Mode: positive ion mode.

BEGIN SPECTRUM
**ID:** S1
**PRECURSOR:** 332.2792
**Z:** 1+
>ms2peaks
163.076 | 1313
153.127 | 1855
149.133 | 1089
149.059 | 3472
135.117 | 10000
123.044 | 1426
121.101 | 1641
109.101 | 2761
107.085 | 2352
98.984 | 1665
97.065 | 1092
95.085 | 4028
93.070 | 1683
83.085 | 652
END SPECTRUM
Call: Likely formula C18H34O4 ([M+NH4]+, ion C18H38NO4+). Confidence 0.85. Elutes at 10.5 min.
Chance of each structure for C18H34O4 [M+NH4]+: CC(C)CC(C)(C#CC(C)(CC(C)C)OCCO)OCCO, p=0.29; not listed, p=0.71
Peak assignments: 83.085: C6H11+; 93.070: C7H9+; 95.085: C7H11+; 97.065: C6H9O+; 107.085: C8H11+; 109.101: C8H13+; 121.101: C9H13+; 123.044: C7H7O2+; 135.117: C10H15+; 149.133: C11H17+; 153.127: C10H17O+

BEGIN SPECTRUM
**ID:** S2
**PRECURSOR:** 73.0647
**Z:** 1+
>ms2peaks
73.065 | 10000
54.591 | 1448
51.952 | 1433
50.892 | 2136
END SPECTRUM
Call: The ion is C4H9O+. A better scan would help confirm this. Elutes at 10.5 min.

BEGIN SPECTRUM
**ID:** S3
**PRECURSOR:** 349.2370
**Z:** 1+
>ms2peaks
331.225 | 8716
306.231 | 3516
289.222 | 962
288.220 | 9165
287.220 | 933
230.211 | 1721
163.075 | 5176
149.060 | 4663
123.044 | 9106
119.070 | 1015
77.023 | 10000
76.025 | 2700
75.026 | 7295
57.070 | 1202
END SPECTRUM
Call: Best ion formula, uncertain: C21H33O4+. Confidence 0.64. Elutes at 10.5 min.
Peak assignments: 57.070: C4H9+; 77.023: C2H5O3+; 119.070: C5H11O3+; 123.044: C7H7O2+; 149.060: C9H9O2+; 163.075: C10H11O2+; 331.225: C21H31O3+

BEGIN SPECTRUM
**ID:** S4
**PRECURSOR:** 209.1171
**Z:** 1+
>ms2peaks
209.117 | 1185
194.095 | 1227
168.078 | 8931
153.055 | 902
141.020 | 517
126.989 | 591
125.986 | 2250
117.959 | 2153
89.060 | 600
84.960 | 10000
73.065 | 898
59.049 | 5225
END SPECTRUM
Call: Likely formula C12H16O3 ([M+H]+, ion C12H17O3+). Class: Phenol ethers. Confidence 0.98. Elutes at 10.4 min.
Chance of each structure for C12H16O3 [M+H]+: Elemicin, C=CCc1cc(OC)c(OC)c(OC)c1, p=0.50; gamma-Asarone, C=CCc1cc(OC)c(OC)cc1OC, p=0.22; not listed, p=0.28
Peak assignments: 59.049: C3H7O+; 73.065: C4H9O+; 153.055: C8H9O3+; 168.078: C9H12O3+•; 194.095: C11H14O3+•; 209.117: C12H17O3+ precursor

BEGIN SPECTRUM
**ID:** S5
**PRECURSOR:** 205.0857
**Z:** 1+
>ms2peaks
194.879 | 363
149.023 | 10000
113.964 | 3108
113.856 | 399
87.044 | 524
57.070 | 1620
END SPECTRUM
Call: [M+H-H2O]+ of C12H14O4, probably Monobutyl phthalate, CCCCOC(=O)c1ccccc1C(=O)O. Confidence 0.73. Elutes at 10.4 min.
Chance of each structure for C12H14O4 [M+H-H2O]+: Monobutyl phthalate, CCCCOC(=O)c1ccccc1C(=O)O, p=0.73; not listed, p=0.27
Peak assignments: 57.070: C4H9+ (*CCCC); 87.044: C4H7O2+; 149.023: C8H5O3+ (*C(=O)c1ccccc1C(=O)O)

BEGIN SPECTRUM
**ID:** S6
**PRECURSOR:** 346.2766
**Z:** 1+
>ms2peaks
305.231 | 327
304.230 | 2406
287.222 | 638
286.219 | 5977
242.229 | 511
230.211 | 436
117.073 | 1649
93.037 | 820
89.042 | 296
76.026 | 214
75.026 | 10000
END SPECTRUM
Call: Neutral losses: C3H6 to 304.230. Candidate ion formulas, none certain: C19H40NO2S+, score 0.85. The first would be C19H39NO2S as [M+H]+. Assuming C19H40NO2S+: main product ions: 304.230 C16H34NO2S+, 286.219 C16H32NOS+, 230.211 C13H28NO2+, 117.073 C6H13S+, 93.037 C3H9OS+, 75.026 C3H7S+. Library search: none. Elutes at 10.5 min.

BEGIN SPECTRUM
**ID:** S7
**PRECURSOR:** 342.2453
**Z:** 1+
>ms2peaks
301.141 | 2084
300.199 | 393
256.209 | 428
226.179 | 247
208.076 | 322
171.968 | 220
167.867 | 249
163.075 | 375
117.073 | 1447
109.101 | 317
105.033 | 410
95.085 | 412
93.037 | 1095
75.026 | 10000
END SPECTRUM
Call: Best ion formula, uncertain: C19H36NO2S+. A better scan would help confirm this. Confidence 0.82. Elutes at 10.4 min.
Peak assignments: 75.026: C3H7S+; 93.037: C3H9OS+; 95.085: C7H11+; 105.033: C7H5O+; 117.073: C6H13S+; 256.209: C15H30NS+

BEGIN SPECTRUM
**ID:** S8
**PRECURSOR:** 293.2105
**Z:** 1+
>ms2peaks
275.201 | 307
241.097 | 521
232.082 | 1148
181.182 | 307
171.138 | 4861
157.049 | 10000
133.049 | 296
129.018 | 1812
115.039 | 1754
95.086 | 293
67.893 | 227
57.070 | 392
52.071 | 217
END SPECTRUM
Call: The ion is C18H29O3+. A better scan would help confirm this. Much of the strong signal is not assigned to this ion. Elutes at 10.5 min.

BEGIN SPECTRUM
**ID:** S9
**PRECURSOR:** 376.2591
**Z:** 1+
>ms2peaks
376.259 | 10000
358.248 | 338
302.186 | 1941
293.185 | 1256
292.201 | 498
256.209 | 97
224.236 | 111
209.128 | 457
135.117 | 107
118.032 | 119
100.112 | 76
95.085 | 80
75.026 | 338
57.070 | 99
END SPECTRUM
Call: [M+H]+ of C21H33N3O3, probably CC(C)(C)C(=O)Nc1cc(NC(=O)C(C)(C)C)cc(NC(=O)C(C)(C)C)c1. Confidence 0.73. Elutes at 10.5 min.
Chance of each structure for C21H33N3O3 [M+H]+: CC(C)(C)C(=O)Nc1cc(NC(=O)C(C)(C)C)cc(NC(=O)C(C)(C)C)c1, p=0.73; not listed, p=0.27
Peak assignments: 57.070: C4H9+ (*C(C)(C)C); 95.085: C7H11+; 135.117: C10H15+; 209.128: C11H17N2O2+; 224.236: C15H30N+; 292.201: C16H26N3O2+ (*Nc1cc(NC(=O)C(C)(C)C)cc(NC(=O)C(C)(C)C)c1); 293.185: C16H25N2O3+; 302.186: C17H24N3O2+; 358.248: C21H32N3O2+; 376.259: C21H34N3O3+ precursor

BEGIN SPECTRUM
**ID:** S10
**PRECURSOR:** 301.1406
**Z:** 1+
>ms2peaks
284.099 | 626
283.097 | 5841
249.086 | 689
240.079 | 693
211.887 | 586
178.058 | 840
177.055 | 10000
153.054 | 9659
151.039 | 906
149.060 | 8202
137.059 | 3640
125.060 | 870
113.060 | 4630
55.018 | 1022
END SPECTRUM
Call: Best ion formula, uncertain: C16H22NaO4+. A better scan would help confirm this. Confidence 0.73. Elutes at 10.5 min.
Peak assignments: 55.018: C3H3O+; 113.060: C6H9O2+; 125.060: C7H9O2+; 137.059: C8H9O2+; 149.060: C9H9O2+; 151.039: C8H7O3+; 153.054: C8H9O3+; 177.055: C10H9O3+

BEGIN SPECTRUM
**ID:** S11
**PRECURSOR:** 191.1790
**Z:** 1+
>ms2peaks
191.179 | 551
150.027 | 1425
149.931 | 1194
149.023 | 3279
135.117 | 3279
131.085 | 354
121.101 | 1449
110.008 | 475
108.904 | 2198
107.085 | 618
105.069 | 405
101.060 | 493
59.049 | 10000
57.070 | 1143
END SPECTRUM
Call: Best ion formula, uncertain: C14H23+. A better scan would help confirm this. Much of the strong signal is not assigned to this ion. Elutes at 10.5 min.

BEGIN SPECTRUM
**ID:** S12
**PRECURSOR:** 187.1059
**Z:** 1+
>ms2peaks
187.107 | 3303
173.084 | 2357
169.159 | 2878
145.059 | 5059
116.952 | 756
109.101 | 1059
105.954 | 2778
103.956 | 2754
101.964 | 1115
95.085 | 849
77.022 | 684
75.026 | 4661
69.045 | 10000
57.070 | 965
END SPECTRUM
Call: Neutral losses: C3H6 to 145.059. Low-mass fragments fit 69.045 C3H5N2+, 57.070 C4H9+. Formula: undetermined. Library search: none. Elutes at 10.5 min.

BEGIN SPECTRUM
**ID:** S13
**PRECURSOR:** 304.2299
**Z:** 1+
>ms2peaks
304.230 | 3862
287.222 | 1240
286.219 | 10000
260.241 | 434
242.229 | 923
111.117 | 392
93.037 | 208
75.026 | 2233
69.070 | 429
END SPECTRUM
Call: Neutral losses: H2O to 286.219. Candidate ion formulas, none certain: C16H34NO2S+, score 0.80. The first would be C16H33NO2S as [M+H]+. Assuming C16H34NO2S+: fragment formulas: 286.219 C16H32NOS+, 260.241 C15H34NS+, 75.026 C3H7S+, 69.070 C5H9+. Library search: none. Elutes at 10.5 min.

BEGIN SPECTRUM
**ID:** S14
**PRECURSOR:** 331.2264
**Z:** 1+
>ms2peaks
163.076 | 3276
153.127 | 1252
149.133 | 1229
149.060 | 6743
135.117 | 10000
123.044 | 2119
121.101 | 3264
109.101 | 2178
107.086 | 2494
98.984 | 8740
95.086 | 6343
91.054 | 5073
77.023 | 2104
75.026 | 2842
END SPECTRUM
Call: Likely formula C21H30O3 ([M+H]+, ion C21H31O3+). Confidence 0.83. Elutes at 10.5 min.
Peak assignments: 77.023: C2H5O3+; 91.054: C7H7+; 95.086: C7H11+; 107.086: C8H11+; 109.101: C8H13+; 121.101: C9H13+; 123.044: C7H7O2+; 135.117: C10H15+; 149.060: C9H9O2+; 149.133: C11H17+; 153.127: C10H17O+; 163.076: C10H11O2+

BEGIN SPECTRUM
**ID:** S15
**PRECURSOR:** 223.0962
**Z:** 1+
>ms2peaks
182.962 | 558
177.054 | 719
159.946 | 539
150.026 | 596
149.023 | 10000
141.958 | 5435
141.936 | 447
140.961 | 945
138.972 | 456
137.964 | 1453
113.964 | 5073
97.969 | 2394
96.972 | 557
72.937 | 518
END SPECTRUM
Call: Tentatively Diethyl phthalate, CCOC(=O)c1ccccc1C(=O)OCC (C12H14O4, [M+H]+). Much of the strong signal is not assigned to this ion. Elutes at 10.5 min.

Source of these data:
Organisms in the study include: Aspergillaceae sp., Meruliaceae sp.
Instrument: Q Exactive Plus
Preparation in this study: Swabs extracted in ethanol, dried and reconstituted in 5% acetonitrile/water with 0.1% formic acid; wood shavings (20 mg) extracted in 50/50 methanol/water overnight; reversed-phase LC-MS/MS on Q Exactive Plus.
Run details: method: reverse phase LC-MS/MS, Q Exactive Plus; material: surface swab of wetted wood coupon (microbial growth); extract: ethanol swab extract
Data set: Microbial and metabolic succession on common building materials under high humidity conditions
Keywords: metabolomics, built environment, wood
Accession: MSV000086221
